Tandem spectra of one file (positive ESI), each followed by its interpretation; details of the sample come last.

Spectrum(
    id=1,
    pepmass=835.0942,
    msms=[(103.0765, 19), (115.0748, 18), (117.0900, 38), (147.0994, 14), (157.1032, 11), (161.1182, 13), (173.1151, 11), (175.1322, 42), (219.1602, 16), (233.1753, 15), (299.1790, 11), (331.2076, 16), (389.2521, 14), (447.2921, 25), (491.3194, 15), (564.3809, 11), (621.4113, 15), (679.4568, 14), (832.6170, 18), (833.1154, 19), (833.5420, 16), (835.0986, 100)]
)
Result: Unassigned. It comes off at 611 s.

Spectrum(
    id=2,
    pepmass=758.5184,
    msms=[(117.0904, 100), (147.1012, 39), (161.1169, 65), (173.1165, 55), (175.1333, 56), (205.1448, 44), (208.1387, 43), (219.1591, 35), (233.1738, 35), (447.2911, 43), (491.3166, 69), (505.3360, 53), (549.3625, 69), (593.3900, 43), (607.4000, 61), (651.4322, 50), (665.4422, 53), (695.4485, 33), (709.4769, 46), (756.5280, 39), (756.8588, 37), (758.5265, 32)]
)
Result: No annotation. It comes off at 612 s.

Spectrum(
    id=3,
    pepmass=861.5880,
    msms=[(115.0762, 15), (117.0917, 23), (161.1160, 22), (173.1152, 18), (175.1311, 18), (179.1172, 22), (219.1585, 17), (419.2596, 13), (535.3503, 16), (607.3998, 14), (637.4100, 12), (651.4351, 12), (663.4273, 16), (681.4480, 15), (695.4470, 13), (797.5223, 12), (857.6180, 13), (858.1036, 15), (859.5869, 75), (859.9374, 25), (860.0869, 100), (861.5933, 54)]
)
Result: By mass alone: 117.0917 C6H13O2+, 115.0762 C6H11O2+. It comes off at 614 s.

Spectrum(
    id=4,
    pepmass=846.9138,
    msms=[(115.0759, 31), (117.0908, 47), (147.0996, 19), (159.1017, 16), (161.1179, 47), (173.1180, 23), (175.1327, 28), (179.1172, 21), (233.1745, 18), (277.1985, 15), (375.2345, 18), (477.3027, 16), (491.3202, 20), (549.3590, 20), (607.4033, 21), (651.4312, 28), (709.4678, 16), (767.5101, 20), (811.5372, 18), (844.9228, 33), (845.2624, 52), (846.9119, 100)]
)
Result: By mass alone: 115.0759 C6H11O2+. It comes off at 616 s.

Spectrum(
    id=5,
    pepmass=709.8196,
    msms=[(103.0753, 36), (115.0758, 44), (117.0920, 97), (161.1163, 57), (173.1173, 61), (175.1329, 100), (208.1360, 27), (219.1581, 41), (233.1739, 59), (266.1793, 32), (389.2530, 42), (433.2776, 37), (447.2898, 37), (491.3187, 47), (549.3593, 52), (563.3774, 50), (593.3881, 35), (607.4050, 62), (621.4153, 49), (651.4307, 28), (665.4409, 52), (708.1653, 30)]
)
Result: By mass alone: 117.0920 C6H13O2+, 115.0758 C6H11O2+. It comes off at 616 s.

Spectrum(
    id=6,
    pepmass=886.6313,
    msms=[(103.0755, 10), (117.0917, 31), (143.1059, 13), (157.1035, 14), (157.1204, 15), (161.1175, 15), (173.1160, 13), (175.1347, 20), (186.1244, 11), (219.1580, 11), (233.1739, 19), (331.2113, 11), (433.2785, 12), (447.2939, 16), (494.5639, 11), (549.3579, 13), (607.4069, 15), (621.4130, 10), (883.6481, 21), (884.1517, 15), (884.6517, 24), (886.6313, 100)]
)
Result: By mass alone: 117.0917 C6H13O2+. It comes off at 617 s.

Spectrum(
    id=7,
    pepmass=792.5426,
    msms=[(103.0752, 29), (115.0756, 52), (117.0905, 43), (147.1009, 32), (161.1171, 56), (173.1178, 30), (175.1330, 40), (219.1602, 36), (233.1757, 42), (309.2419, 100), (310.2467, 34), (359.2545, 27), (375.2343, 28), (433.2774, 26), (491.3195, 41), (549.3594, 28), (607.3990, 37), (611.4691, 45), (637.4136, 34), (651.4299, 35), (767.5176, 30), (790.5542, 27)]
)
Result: No confident match or formula. It comes off at 619 s.

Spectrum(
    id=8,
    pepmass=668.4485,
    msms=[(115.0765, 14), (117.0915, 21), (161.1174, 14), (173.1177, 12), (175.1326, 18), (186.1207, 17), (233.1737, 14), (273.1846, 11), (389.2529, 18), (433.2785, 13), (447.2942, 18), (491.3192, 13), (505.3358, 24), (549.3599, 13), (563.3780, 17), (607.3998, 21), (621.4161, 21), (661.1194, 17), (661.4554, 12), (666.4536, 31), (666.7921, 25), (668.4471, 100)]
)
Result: By mass alone: 117.0915 C6H13O2+. It comes off at 625 s.

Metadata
Species: Cyanobacteria
MS platform: maXis
Project: Cyanobacteria Plate 32 33 34
Repository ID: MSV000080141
